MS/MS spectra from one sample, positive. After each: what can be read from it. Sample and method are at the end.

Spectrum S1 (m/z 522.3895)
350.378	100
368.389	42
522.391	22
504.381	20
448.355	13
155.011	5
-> Tentatively the lipid LPE O-22:1 (C27H56NO6P, [M+H]+). Elutes at 41.3 min.
Peak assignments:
155.011: C3H8O5P+
350.378: C24H48N+ (loss of C3H9O6P)
368.389: C24H50NO+ (loss of C3H7O5P)
448.355: C24H51NO4P+ (loss of C3H6O2)
504.381: C27H55NO5P+ (loss of H2O)
522.391: C27H57NO6P+ (precursor)

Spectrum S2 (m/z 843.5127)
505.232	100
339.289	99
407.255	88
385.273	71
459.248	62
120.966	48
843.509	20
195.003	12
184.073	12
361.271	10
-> Best ion formula, uncertain: C46H77NaO10P+. Elutes at 42.4 min.
Peak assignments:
184.073: C9H12O4+•
195.003: C3H9NaO6P+
339.289: C21H39O3+
361.271: C21H38NaO3+
385.273: C25H37O3+
459.248: C21H41NaO7P+
505.232: C25H39NaO7P+
843.509: C46H77NaO10P+ (precursor)

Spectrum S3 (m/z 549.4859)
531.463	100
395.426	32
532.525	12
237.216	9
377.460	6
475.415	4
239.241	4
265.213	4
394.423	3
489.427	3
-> The ion is C35H65O4+. A better scan would help confirm this. Some main peaks are unassigned, so the spectrum may be mixed. Elutes at 41.2 min.

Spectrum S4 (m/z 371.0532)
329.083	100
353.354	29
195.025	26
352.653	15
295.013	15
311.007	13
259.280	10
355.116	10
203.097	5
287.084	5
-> Reads as metal adduct ion. A better scan would help confirm this. Elutes at 41.1 min.

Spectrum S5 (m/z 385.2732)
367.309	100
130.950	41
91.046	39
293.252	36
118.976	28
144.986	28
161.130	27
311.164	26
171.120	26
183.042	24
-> The ion is C25H37O3+. A better scan would help confirm this. Some main peaks are unassigned, so the spectrum may be mixed. Elutes at 42.4 min.

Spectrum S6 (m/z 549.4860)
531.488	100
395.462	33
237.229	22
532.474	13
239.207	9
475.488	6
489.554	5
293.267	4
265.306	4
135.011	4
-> Best ion formula, uncertain: C35H65O4+. A better scan would help confirm this. Some main peaks are unassigned, so the spectrum may be mixed. Elutes at 42.1 min.

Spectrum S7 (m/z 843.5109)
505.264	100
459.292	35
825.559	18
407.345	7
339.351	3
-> Best ion formula, uncertain: C46H77NaO10P+. A better scan would help confirm this. Some main peaks are unassigned, so the spectrum may be mixed. Elutes at 41.5 min.

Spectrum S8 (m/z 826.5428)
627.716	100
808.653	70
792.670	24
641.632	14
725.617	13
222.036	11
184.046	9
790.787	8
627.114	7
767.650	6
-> Best ion formula, uncertain: C48H76NO10+. Another ion of the same compound would help confirm this. Some main peaks are unassigned, so the spectrum may be mixed. Elutes at 42.4 min.

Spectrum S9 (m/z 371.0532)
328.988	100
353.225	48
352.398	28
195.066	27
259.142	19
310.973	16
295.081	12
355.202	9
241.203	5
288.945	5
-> Reads as metal adduct ion. A better scan would help confirm this. Elutes at 42.2 min.

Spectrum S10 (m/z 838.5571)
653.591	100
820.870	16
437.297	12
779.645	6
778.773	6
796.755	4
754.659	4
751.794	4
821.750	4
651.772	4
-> Best ion formula, uncertain: C46H81NO10P+. A better scan would help confirm this. Elutes at 42.6 min.

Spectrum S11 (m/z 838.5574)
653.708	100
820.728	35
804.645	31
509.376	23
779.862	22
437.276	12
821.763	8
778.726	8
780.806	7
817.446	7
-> Best ion formula, uncertain: C46H81NO10P+. Some main peaks are unassigned, so the spectrum may be mixed. Elutes at 41.6 min.

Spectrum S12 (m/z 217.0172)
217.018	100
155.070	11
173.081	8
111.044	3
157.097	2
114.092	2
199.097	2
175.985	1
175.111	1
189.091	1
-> Small ions: 111.044 C6H7O2+. No formula scored well. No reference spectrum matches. Elutes at 40.6 min.

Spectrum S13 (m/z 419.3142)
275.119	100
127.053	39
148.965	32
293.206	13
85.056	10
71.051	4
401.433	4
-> Best ion formula, uncertain: C26H43O4+. Some main peaks are unassigned, so the spectrum may be mixed. Elutes at 41.0 min.

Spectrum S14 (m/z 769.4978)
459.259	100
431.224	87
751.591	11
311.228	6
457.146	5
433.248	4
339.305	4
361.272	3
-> Best ion formula, uncertain: C40H75NaO10P+. Another ion of the same compound would help confirm this. Elutes at 42.1 min.

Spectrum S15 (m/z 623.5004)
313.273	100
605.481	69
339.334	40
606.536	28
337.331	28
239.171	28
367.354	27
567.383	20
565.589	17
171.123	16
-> The ion is C41H67O4+. A better scan would help confirm this. Elutes at 41.9 min.

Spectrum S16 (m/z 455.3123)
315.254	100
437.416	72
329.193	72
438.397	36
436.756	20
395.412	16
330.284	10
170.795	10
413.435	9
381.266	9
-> Best ion formula, uncertain: C27H44NaO4+. A better scan would help confirm this. Elutes at 40.8 min.

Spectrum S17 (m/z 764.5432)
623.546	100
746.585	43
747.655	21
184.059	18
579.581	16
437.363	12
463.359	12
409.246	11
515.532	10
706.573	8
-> Tentatively the lipid PS 34:0 (C40H78NO10P, [M+H]+). A better scan would help confirm this. Elutes at 41.7 min.
Peak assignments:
409.246: C22H35NO6+•
437.363: C27H49O4+

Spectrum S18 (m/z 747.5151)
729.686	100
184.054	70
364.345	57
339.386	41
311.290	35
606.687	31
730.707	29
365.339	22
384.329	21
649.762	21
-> Best ion formula, uncertain: C40H76O10P+. Another ion of the same compound would help confirm this. Some main peaks are unassigned, so the spectrum may be mixed. Elutes at 42.2 min.

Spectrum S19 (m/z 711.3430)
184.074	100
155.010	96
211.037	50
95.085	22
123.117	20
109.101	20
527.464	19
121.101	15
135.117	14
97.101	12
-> Small ions: 135.117 C10H15+, 123.117 C9H15+, 121.101 C9H13+, 109.101 C8H13+, 97.101 C7H13+, 95.085 C7H11+. No formula scored well. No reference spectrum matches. Elutes at 42.3 min.

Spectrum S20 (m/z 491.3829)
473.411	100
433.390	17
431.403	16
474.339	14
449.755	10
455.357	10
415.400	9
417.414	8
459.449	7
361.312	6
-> Best ion formula, uncertain: C29H51N2O4+. A better scan would help confirm this. Elutes at 42.0 min.

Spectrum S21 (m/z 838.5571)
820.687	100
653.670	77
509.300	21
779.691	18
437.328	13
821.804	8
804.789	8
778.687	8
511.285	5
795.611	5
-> Best ion formula, uncertain: C46H81NO10P+. Some main peaks are unassigned, so the spectrum may be mixed. Elutes at 40.5 min.

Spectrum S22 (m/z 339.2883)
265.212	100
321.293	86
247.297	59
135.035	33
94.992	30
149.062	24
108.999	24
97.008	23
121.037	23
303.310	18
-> The ion is C21H39O3+. A better scan would help confirm this. Some main peaks are unassigned, so the spectrum may be mixed. Elutes at 42.5 min.

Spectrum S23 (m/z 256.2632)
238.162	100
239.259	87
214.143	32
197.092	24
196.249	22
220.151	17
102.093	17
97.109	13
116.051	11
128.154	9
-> Best ion formula, uncertain: C16H34NO+. A better scan would help confirm this. Some main peaks are unassigned, so the spectrum may be mixed. Elutes at 41.2 min.

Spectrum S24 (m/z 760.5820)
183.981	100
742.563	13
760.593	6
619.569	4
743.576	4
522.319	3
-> Best ion formula, uncertain: C42H83NO8P+. Elutes at 42.1 min.

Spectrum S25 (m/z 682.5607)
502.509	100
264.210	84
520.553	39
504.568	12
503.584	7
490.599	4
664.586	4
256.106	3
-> Reads as inorganic or metal-containing ion. Elutes at 42.3 min.

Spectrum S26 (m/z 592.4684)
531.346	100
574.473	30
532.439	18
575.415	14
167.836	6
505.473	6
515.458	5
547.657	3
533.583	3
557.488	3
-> The ion is C32H67NO6P+. A better scan would help confirm this. Some main peaks are unassigned, so the spectrum may be mixed. Elutes at 41.7 min.

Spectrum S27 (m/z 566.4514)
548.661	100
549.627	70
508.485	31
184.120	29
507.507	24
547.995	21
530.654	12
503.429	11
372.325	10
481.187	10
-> The ion is C30H65NO6P+. A better scan would help confirm this. Some main peaks are unassigned, so the spectrum may be mixed. Elutes at 40.7 min.

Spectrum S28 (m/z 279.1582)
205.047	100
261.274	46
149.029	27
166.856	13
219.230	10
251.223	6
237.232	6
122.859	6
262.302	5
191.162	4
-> The ion is C16H23O4+. A better scan would help confirm this. Some main peaks are unassigned, so the spectrum may be mixed. Elutes at 41.8 min.

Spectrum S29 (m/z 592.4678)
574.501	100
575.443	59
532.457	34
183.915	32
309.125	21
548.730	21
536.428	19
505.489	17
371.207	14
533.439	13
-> The ion is C32H67NO6P+. A better scan would help confirm this. Elutes at 40.6 min.

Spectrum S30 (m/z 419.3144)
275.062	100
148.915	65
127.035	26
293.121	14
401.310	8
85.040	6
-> Best ion formula, uncertain: C26H43O4+. A better scan would help confirm this. Some main peaks are unassigned, so the spectrum may be mixed. Elutes at 42.0 min.

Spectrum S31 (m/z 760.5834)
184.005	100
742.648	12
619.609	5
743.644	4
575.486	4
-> The ion is C42H83NO8P+. A better scan would help confirm this. Some main peaks are unassigned, so the spectrum may be mixed. Elutes at 40.8 min.

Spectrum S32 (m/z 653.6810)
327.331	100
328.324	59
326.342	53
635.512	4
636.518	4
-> Best ion formula, uncertain: C42H87N2O2+. What was isolated is the M+2 isotope of that ion. Elutes at 40.7 min.

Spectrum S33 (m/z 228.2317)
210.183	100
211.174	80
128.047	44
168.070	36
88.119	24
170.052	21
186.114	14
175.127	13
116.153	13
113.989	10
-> Best ion formula, uncertain: C14H30NO+. A better scan would help confirm this. Some main peaks are unassigned, so the spectrum may be mixed. Elutes at 41.4 min.

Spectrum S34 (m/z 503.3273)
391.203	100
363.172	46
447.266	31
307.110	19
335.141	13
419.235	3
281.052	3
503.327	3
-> [M+H]+ of C30H47O4P; best candidate, uncertain: bis(2,4-ditert-butylphenyl) ethyl phosphate, CCOP(=O)(Oc1ccc(C(C)(C)C)cc1C(C)(C)C)Oc1ccc(C(C)(C)C)cc1C(C)(C)C. Class: Organic phosphoric acids and derivatives. Elutes at 41.5 min.
Chance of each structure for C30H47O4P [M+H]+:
bis(2,4-ditert-butylphenyl) ethyl phosphate, CCOP(=O)(Oc1ccc(C(C)(C)C)cc1C(C)(C)C)Oc1ccc(C(C)(C)C)cc1C(C)(C)C (65%)
other (35%)
Peak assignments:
307.110: C16H20O4P+ (loss of C14H28)
335.141: C18H24O4P+ (loss of C12H24)
363.172: C20H28O4P+ (loss of C10H20)
391.203: C22H32O4P+ (loss of C8H16)
447.266: C26H40O4P+ (loss of C4H8)
503.327: C30H48O4P+ (precursor)

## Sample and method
Sample origin: Homo sapiens
Acquired on: LTQ Orbitrap Velos
Sample: method: lipidomics, positive mode; time: 0 hours; treatment: icMERS-CoV infection; material: Calu-3 2B4 cells
Data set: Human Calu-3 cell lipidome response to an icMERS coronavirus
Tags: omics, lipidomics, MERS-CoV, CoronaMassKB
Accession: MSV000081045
